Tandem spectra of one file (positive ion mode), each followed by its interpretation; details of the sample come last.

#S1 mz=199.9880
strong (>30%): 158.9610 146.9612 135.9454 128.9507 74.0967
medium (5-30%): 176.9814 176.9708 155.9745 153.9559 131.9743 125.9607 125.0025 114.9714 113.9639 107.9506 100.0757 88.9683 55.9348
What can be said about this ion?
Reads as inorganic or metal-containing ion. Confidence 0.80. RT 1.0 min.

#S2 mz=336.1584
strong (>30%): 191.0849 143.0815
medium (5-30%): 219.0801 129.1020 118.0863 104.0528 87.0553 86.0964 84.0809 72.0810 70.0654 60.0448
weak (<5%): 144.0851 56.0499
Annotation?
Tentatively Ser-Met-Val, CSCCC(NC(=O)C(N)CO)C(=O)NC(C(=O)O)C(C)C or a related isomer (C13H25N3O5S, [M+H]+). Confidence 0.51. RT 1.0 min.
Possible structures for C13H25N3O5S [M+H]+ (probability): Ser-Met-Val, CSCCC(NC(=O)C(N)CO)C(=O)NC(C(=O)O)C(C)C 0.42 | none of these 0.58
Assigned peaks: 60.0448 = C2H6NO+ | 70.0654 = C4H8N+ | 72.0810 = C4H10N+ | 84.0809 = C5H10N+ | 86.0964 = C5H12N+ | 87.0553 = C3H7N2O+ | 104.0528 = C4H10NS+ | 118.0863 = C5H12NO2+ | 129.1020 = C6H13N2O+ | 143.0815 = C6H11N2O2+ (loss of C7H15NO3S) | 191.0849 = C7H15N2O2S+ (loss of C6H11NO3) | 219.0801 = C8H15N2O3S+ (loss of C5H11NO2)

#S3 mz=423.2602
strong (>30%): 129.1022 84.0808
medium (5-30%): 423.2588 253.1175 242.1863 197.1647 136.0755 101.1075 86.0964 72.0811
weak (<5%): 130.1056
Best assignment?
Tentatively Lys-Leu-Tyr, CC(C)CC(NC(=O)C(N)CCCCN)C(=O)NC(Cc1ccc(O)cc1)C(=O)O or a related isomer (C21H34N4O5, [M+H]+). Likely class: Polypeptides. Confidence 0.53. RT 1.1 min.
Possible structures for C21H34N4O5 [M+H]+ (probability): Lys-Leu-Tyr, CC(C)CC(NC(=O)C(N)CCCCN)C(=O)NC(Cc1ccc(O)cc1)C(=O)O 0.24 | Lys-Ile-Tyr, CCC(C)C(NC(=O)C(N)CCCCN)C(=O)NC(Cc1ccc(O)cc1)C(=O)O 0.13 | Leu-Lys-Tyr, CC(C)CC(N)C(=O)NC(CCCCN)C(=O)NC(Cc1ccc(O)cc1)C(=O)O 0.11 | none of these 0.52
Assigned peaks: 72.0811 = C4H10N+ | 84.0808 = C5H10N+ | 86.0964 = C5H12N+ | 101.1075 = C5H13N2+ | 129.1022 = C6H13N2O+ | 136.0755 = C8H10NO+ | 197.1647 = C11H21N2O+ | 242.1863 = C12H24N3O2+ (loss of C9H11NO3) | 253.1175 = C12H17N2O4+ (loss of C9H18N2O) | 423.2588 = C21H35N4O5+ precursor

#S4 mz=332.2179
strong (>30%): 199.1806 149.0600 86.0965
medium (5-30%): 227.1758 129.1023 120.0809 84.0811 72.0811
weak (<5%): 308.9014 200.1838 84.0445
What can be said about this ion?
Tentatively Leu-Ile-Ser, CCC(C)C(NC(=O)C(N)CC(C)C)C(=O)NC(CO)C(=O)O or a related isomer (C15H29N3O5, [M+H]+). Confidence 0.50. RT 1.1 min.
Possible structures for C15H29N3O5 [M+H]+ (probability): Leu-Leu-Ser, CC(C)CC(N)C(=O)NC(CC(C)C)C(=O)NC(CO)C(=O)O 0.15 | Ile-Leu-Ser, CCC(C)C(N)C(=O)NC(CC(C)C)C(=O)NC(CO)C(=O)O 0.07 | Leu-Ile-Ser, CCC(C)C(NC(=O)C(N)CC(C)C)C(=O)NC(CO)C(=O)O 0.06 | none of these 0.72
Assigned peaks: 72.0811 = C4H10N+ | 84.0811 = C5H10N+ | 86.0965 = C5H12N+ | 120.0809 = C8H10N+ | 129.1023 = C6H13N2O+ | 149.0600 = C9H9O2+ (loss of C6H21N3O3) | 199.1806 = C11H23N2O+ (loss of C4H7NO4) | 227.1758 = C12H23N2O2+ (loss of C3H7NO3)

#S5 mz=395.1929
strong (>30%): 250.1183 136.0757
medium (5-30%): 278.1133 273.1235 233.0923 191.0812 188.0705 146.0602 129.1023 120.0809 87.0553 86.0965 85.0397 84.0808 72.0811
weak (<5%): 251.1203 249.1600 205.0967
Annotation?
Tentatively Asn-Tyr-Val, CC(C)C(NC(=O)C(Cc1ccc(O)cc1)NC(=O)C(N)CC(N)=O)C(=O)O or a related isomer (C18H26N4O6, [M+H]+). Confidence 0.61. RT 1.2 min.
Possible structures for C18H26N4O6 [M+H]+ (probability): Asn-Tyr-Val, CC(C)C(NC(=O)C(Cc1ccc(O)cc1)NC(=O)C(N)CC(N)=O)C(=O)O 0.61 | Tyr-Asn-Val, CC(C)C(NC(=O)C(CC(N)=O)NC(=O)C(N)Cc1ccc(O)cc1)C(=O)O 0.04 | none of these 0.35
Assigned peaks: 72.0811 = C4H10N+ | 84.0808 = C5H10N+ | 85.0397 = C3H5N2O+ | 86.0965 = C5H12N+ | 87.0553 = C3H7N2O+ | 120.0809 = C8H10N+ | 129.1023 = C6H13N2O+ | 136.0757 = C8H10NO+ | 146.0602 = C9H8NO+ | 188.0705 = C11H10NO2+ | 191.0812 = C10H11N2O2+ | 233.0923 = C12H13N2O3+ (loss of C6H14N2O3) | 250.1183 = C12H16N3O3+ (loss of C6H11NO3) | 273.1235 = C15H17N2O3+ (loss of C3H10N2O3) | 278.1133 = C13H16N3O4+ (loss of C5H11NO2)

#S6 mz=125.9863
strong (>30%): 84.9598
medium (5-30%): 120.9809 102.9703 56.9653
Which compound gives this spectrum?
Probably not a sample metabolite as such: calcium adduct ion, CaC3H4NO2+. Confidence 0.65. RT 1.2 min.

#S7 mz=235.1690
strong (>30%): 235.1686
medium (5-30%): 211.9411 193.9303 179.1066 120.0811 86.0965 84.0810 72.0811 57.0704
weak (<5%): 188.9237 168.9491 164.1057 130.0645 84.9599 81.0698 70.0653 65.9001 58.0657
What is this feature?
Precursor loses C4H8 to 179.1066. Low-mass fragments fit 86.0965 C5H12N+, 84.0810 C5H10N+, 81.0698 C6H9+, 72.0811 C4H10N+, 70.0653 C4H8N+, 58.0657 C3H8N+, 57.0704 C4H9+. Commonly read as 86.0965 (leucine or isoleucine immonium), 84.0810 (lysine or pipecolate immonium), 70.0653 (proline immonium), though other structures fit. RT 1.0 min.

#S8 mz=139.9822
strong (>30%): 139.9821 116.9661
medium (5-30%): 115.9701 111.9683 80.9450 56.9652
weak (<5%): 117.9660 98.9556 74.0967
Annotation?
Reads as inorganic or metal-containing ion. A better scan would help confirm this. Confidence 0.78. RT 1.2 min.

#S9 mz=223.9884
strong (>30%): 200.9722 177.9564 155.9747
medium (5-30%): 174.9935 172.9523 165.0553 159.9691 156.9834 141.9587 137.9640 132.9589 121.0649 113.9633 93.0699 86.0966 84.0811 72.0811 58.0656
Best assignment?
Reads as inorganic or metal-containing ion. Confidence 0.80. RT 0.9 min.

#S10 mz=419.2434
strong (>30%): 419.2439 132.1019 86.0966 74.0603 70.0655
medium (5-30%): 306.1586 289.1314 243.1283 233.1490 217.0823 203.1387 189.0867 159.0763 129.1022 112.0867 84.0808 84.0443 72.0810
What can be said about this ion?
Low-mass fragments fit 159.0763 C6H11N2O3+, 132.1019 C6H14NO2+, 129.1022 C6H13N2O+, 112.0867 C5H10N3+, 86.0966 C5H12N+, 84.0808 C5H10N+, 84.0443 C4H6NO+, 74.0603 C3H8NO+, 72.0810 C4H10N+, 70.0655 C4H8N+. Commonly read as 86.0966 (leucine or isoleucine immonium), 84.0808 (lysine or pipecolate immonium), 84.0443 (glutamate or glutamine fragment), though other structures fit. Candidate ion formulas, none certain: C17H35N6O4S+ 0.17. RT 1.1 min.

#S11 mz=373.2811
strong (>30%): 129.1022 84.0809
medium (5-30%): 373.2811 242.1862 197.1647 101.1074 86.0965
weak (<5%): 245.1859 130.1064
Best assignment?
Tentatively Leu-Lys-Leu, CC(C)CC(N)C(=O)NC(CCCCN)C(=O)NC(CC(C)C)C(=O)O or a related isomer (C18H36N4O4, [M+H]+). Likely class: Polypeptides. Confidence 0.52. RT 1.2 min.
Assigned peaks: 84.0809 = C5H10N+ | 86.0965 = C5H12N+ | 101.1074 = C5H13N2+ | 129.1022 = C6H13N2O+ | 197.1647 = C11H21N2O+ (loss of C7H16N2O3) | 242.1862 = C12H24N3O2+ (loss of C6H13NO2) | 245.1859 = C12H25N2O3+ (loss of C6H12N2O) | 373.2811 = C18H37N4O4+ precursor

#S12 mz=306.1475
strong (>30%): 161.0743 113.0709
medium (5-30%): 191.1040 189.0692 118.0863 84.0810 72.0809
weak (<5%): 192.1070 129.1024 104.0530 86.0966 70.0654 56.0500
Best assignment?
Tentatively Gly-Met-Val, CSCCC(NC(=O)CN)C(=O)NC(C(=O)O)C(C)C or a related isomer (C12H23N3O4S, [M+H]+). Likely class: Carboxylic acids and derivatives. Confidence 0.54. RT 1.0 min.
Possible structures for C12H23N3O4S [M+H]+ (probability): Gly-Met-Val, CSCCC(NC(=O)CN)C(=O)NC(C(=O)O)C(C)C 0.54 | none of these 0.46
Assigned peaks: 70.0654 = C4H8N+ | 72.0809 = C4H10N+ | 84.0810 = C5H10N+ | 86.0966 = C5H12N+ | 113.0709 = C5H9N2O+ (loss of C7H15NO3S) | 118.0863 = C5H12NO2+ (loss of C7H12N2O2S) | 129.1024 = C6H13N2O+ (loss of C6H11NO3S) | 161.0743 = C6H13N2OS+ (loss of C6H11NO3) | 189.0692 = C7H13N2O2S+ (loss of C5H11NO2)

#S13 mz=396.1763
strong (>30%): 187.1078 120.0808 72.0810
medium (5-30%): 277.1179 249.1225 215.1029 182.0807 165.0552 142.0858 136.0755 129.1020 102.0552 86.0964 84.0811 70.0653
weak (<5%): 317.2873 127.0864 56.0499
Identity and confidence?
Tentatively Asp-Val-Tyr, CC(C)C(NC(=O)C(N)CC(=O)O)C(=O)NC(Cc1ccc(O)cc1)C(=O)O or a related isomer (C18H25N3O7, [M+H]+). Likely class: Polypeptides. Confidence 0.60. RT 1.1 min.
Possible structures for C18H25N3O7 [M+H]+ (probability): Asp-Val-Tyr, CC(C)C(NC(=O)C(N)CC(=O)O)C(=O)NC(Cc1ccc(O)cc1)C(=O)O 0.60 | Val-Asp-Tyr, CC(C)C(N)C(=O)NC(CC(=O)O)C(=O)NC(Cc1ccc(O)cc1)C(=O)O 0.06 | none of these 0.34
Assigned peaks: 70.0653 = C4H8N+ | 72.0810 = C4H10N+ | 84.0811 = C5H10N+ | 86.0964 = C5H12N+ | 102.0552 = C4H8NO2+ | 120.0808 = C8H10N+ | 127.0864 = C6H11N2O+ | 129.1020 = C6H13N2O+ | 136.0755 = C8H10NO+ | 142.0858 = C7H12NO2+ | 165.0552 = C9H9O3+ | 182.0807 = C9H12NO3+ | 187.1078 = C8H15N2O3+ | 215.1029 = C9H15N2O4+ (loss of C9H11NO3) | 249.1225 = C13H17N2O3+ (loss of C5H9NO4) | 277.1179 = C14H17N2O4+ (loss of C4H9NO3)

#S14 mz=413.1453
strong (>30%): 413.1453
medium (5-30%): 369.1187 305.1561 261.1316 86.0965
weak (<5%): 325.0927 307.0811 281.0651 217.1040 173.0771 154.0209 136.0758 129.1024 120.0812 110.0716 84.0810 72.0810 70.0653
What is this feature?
Low-mass fragments fit 136.0758 C8H10NO+, 129.1024 C6H13N2O+, 120.0812 C8H10N+, 86.0965 C5H12N+, 84.0810 C5H10N+, 72.0810 C4H10N+, 70.0653 C4H8N+. Commonly read as 86.0965 (leucine or isoleucine immonium), though other structures fit. RT 1.1 min.

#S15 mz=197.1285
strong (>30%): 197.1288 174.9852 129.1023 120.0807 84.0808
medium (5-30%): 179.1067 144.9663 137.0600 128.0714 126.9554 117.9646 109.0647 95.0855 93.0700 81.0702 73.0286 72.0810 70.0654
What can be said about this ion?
Likely formula C10H13NO2 ([M+NH4]+, ion C10H17N2O2+). Confidence 0.73. RT 1.2 min.
Possible structures for C10H13NO2 [M+NH4]+ (probability): Methyl l-phenylalaninate, COC(=O)C(N)Cc1ccccc1 0.10 | none of these 0.90
Assigned peaks: 70.0654 = C4H8N+ (loss of C6H9NO2) | 72.0810 = C4H10N+ (loss of C6H7NO2) | 73.0286 = C3H5O2+ (loss of C7H12N2) | 81.0702 = C6H9+ (loss of C4H8N2O2) | 84.0808 = C5H10N+ (loss of C5H7NO2) | 93.0700 = C7H9+ (loss of C3H8N2O2) | 95.0855 = C7H11+ (loss of C3H6N2O2) | 109.0647 = C7H9O+ (loss of C3H8N2O) | 120.0807 = C8H10N+ (loss of C2H7NO2) | 128.0714 = C6H10NO2+ (loss of C4H7N) | 129.1023 = C6H13N2O+ (loss of C4H4O) | 137.0600 = C8H9O2+ (loss of C2H8N2) | 197.1288 = C10H17N2O2+ precursor

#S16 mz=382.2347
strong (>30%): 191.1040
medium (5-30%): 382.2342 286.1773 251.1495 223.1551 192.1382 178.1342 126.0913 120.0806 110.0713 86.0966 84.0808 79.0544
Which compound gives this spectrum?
Low-mass fragments fit 126.0913 C7H12NO+, 120.0806 C8H10N+, 110.0713 C5H8N3+, 86.0966 C5H12N+, 84.0808 C5H10N+, 79.0544 C6H7+. Commonly read as 110.0713 (histidine immonium), though other structures fit. RT 1.1 min.

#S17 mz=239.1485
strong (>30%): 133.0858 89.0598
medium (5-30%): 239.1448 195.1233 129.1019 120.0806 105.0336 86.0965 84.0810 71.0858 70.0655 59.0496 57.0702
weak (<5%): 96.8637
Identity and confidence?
Low-mass fragments fit 133.0858 C6H13O3+, 120.0806 C8H10N+, 89.0598 C4H9O2+, 86.0965 C5H12N+, 84.0810 C5H10N+, 71.0858 C5H11+, 70.0655 C4H8N+, 59.0496 C3H7O+, 57.0702 C4H9+. Commonly read as 133.0858 (polyethylene glycol unit), 89.0598 (polyethylene glycol unit), 86.0965 (leucine or isoleucine immonium), though other structures fit. RT 1.0 min.

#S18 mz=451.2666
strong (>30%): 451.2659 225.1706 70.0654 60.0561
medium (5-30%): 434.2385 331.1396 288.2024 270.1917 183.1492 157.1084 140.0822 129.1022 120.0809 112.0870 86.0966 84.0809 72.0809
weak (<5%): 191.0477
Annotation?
Likely formula C21H34N6O5 ([M+H]+, ion C21H35N6O5+). Likely class: Polypeptides. Confidence 0.97. RT 1.1 min.
Possible structures for C21H34N6O5 [M+H]+ (probability): arginyl-isoleucyl-tyrosine, CCC(C)C(NC(=O)C(N)CCCNC(=N)N)C(=O)NC(Cc1ccc(O)cc1)C(=O)O 0.16 | Arg-Leu-Tyr, CC(C)CC(NC(=O)C(N)CCCN=C(N)N)C(=O)NC(Cc1ccc(O)cc1)C(=O)O 0.09 | none of these 0.75
Assigned peaks: 70.0654 = C4H8N+ | 72.0809 = C4H10N+ | 84.0809 = C5H10N+ | 86.0966 = C5H12N+ | 112.0870 = C5H10N3+ | 120.0809 = C8H10N+ | 129.1022 = C6H13N2O+ | 140.0822 = C6H10N3O+ | 157.1084 = C6H13N4O+ | 183.1492 = C10H19N2O+ | 225.1706 = C11H21N4O+ | 270.1917 = C12H24N5O2+ (loss of C9H11NO3) | 288.2024 = C12H26N5O3+ (loss of C9H9NO2) | 434.2385 = C21H32N5O5+ (loss of NH3) | 451.2659 = C21H35N6O5+ precursor

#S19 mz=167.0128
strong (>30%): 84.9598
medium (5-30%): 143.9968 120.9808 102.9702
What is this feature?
Reads as inorganic or metal-containing ion. Confidence 0.80. RT 1.0 min.

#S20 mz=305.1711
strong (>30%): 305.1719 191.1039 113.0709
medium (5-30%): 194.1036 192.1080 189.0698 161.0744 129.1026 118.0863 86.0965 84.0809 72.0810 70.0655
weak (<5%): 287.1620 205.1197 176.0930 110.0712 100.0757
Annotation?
Ion formula probably C13H25N2O6+. A better scan would help confirm this. RT 1.0 min.

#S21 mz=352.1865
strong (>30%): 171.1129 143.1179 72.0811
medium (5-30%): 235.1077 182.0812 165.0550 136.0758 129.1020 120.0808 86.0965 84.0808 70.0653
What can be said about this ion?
Tentatively Ala-Val-Tyr, CC(N)C(=O)NC(C(=O)NC(Cc1ccc(O)cc1)C(=O)O)C(C)C or a related isomer (C17H25N3O5, [M+H]+). Likely class: Polypeptides. Confidence 0.50. RT 1.1 min.
Possible structures for C17H25N3O5 [M+H]+ (probability): Ala-Val-Tyr, CC(N)C(=O)NC(C(=O)NC(Cc1ccc(O)cc1)C(=O)O)C(C)C 0.50 | Val-Ala-Tyr, CC(NC(=O)C(N)C(C)C)C(=O)NC(Cc1ccc(O)cc1)C(=O)O 0.10 | Gly-Leu-Tyr, CC(C)CC(NC(=O)CN)C(=O)NC(Cc1ccc(O)cc1)C(=O)O 0.08 | none of these 0.32
Assigned peaks: 70.0653 = C4H8N+ | 72.0811 = C4H10N+ | 84.0808 = C5H10N+ | 86.0965 = C5H12N+ | 120.0808 = C8H10N+ | 129.1020 = C6H13N2O+ | 136.0758 = C8H10NO+ | 143.1179 = C7H15N2O+ | 165.0550 = C9H9O3+ (loss of C8H17N3O2) | 171.1129 = C8H15N2O2+ (loss of C9H11NO3) | 182.0812 = C9H12NO3+ (loss of C8H14N2O2) | 235.1077 = C12H15N2O3+ (loss of C5H11NO2)

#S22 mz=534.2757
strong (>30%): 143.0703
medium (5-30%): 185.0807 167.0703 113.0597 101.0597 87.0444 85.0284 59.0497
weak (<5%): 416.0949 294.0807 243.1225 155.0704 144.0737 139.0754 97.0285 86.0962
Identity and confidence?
Ion formula probably C21H44NO14+. Confidence 0.66. RT 1.2 min.
Assigned peaks: 59.0497 = C3H7O+ | 85.0284 = C4H5O2+ | 87.0444 = C4H7O2+ | 97.0285 = C5H5O2+ | 101.0597 = C5H9O2+ | 113.0597 = C6H9O2+ | 139.0754 = C8H11O2+ | 143.0703 = C7H11O3+ | 167.0703 = C9H11O3+ | 185.0807 = C9H13O4+ | 243.1225 = C12H19O5+

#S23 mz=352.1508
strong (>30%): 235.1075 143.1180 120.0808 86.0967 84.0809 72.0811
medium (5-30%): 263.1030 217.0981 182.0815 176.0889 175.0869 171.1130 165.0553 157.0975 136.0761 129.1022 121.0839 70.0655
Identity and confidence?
Likely formula C16H21N3O6 ([M+H]+, ion C16H22N3O6+). A better scan would help confirm this. Confidence 0.72. RT 1.1 min.
Possible structures for C16H21N3O6 [M+H]+ (probability): Asp-Phe-Ala, CC(NC(=O)C(Cc1ccccc1)NC(=O)C(N)CC(=O)O)C(=O)O 0.46 | none of these 0.54
Assigned peaks: 70.0655 = C4H8N+ | 72.0811 = C4H10N+ | 84.0809 = C5H10N+ | 86.0967 = C5H12N+ | 120.0808 = C8H10N+ | 129.1022 = C6H13N2O+ | 136.0761 = C8H10NO+ | 143.1180 = C7H15N2O+ | 157.0975 = C7H13N2O2+ (loss of C9H9NO4) | 165.0553 = C9H9O3+ (loss of C7H13N3O3) | 171.1130 = C8H15N2O2+ (loss of C8H7NO4) | 175.0869 = C10H11N2O+ (loss of C6H11NO5) | 182.0815 = C9H12NO3+ (loss of C7H10N2O3) | 217.0981 = C12H13N2O2+ (loss of C4H9NO4) | 235.1075 = C12H15N2O3+ (loss of C4H7NO3) | 263.1030 = C13H15N2O4+ (loss of C3H7NO2)

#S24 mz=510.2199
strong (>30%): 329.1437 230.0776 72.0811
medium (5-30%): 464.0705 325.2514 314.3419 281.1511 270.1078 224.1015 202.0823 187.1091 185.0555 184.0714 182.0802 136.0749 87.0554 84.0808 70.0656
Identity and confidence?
Low-mass fragments fit 87.0554 C3H7N2O+, 84.0808 C5H10N+, 72.0811 C4H10N+, 70.0656 C4H8N+. RT 1.1 min.

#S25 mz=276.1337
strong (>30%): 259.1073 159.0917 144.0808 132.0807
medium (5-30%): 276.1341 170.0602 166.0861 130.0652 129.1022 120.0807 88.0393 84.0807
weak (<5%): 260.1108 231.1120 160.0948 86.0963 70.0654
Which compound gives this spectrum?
[M+H]+ of C14H17N3O3; probably tryptophylalanine, CC(NC(=O)C(N)Cc1c[nH]c2ccccc12)C(=O)O or a near isomer. Likely class: Carboxylic acids and derivatives. Confidence 0.75. RT 1.0 min.
Possible structures for C14H17N3O3 [M+H]+ (probability): tryptophylalanine, CC(NC(=O)C(N)Cc1c[nH]c2ccccc12)C(=O)O 0.75 | none of these 0.25
Assigned peaks: 70.0654 = C4H8N+ | 84.0807 = C5H10N+ (loss of C9H8N2O3) | 86.0963 = C5H12N+ (loss of C9H6N2O3) | 88.0393 = C3H6NO2+ (loss of C11H12N2O) | 120.0807 = C8H10N+ (loss of C6H8N2O3) | 129.1022 = C6H13N2O+ (loss of C8H5NO2) | 130.0652 = C9H8N+ (loss of C5H10N2O3) | 132.0807 = C9H10N+ (loss of C5H8N2O3) | 144.0808 = C10H10N+ (loss of C4H8N2O3) | 159.0917 = C10H11N2+ (loss of C4H7NO3) | 166.0861 = C9H12NO2+ (loss of C5H6N2O) | 170.0602 = C11H8NO+ (loss of C3H10N2O2) | 231.1120 = C13H15N2O2+ (loss of CH3NO) | 259.1073 = C14H15N2O3+ (loss of NH3) | 276.1341 = C14H18N3O3+ precursor

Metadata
Source: Homo sapiens
Acquired on: Q Exactive
This injection: material: stool; method: C18 RP UHPLC positive, Q Exactive; treatment: stored in buffer
Project: Neurogerm Core buffer-stored samples.
Accession: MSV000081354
